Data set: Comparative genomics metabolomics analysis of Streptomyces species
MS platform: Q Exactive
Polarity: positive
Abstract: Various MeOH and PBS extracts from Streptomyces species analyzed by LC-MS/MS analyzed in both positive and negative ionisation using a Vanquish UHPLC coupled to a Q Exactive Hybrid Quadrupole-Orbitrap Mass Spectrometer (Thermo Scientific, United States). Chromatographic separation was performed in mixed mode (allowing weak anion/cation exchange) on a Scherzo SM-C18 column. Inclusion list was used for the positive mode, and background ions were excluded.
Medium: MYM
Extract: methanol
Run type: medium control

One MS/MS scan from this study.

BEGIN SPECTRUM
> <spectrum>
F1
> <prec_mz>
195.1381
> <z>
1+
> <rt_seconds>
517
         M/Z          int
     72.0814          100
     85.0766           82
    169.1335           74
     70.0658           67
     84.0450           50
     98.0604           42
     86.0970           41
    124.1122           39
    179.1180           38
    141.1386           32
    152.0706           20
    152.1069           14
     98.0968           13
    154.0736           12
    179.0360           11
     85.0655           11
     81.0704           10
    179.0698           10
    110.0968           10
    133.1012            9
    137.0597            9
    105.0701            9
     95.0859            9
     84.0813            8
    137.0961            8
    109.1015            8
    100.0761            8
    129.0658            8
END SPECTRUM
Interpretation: Fragments with one fitting formula: 152.1069 C9H14NO+, 141.1386 C8H17N2+, 124.1122 C8H14N+, 86.0970 C5H12N+, 81.0704 C6H9+. Formula: undetermined. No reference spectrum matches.
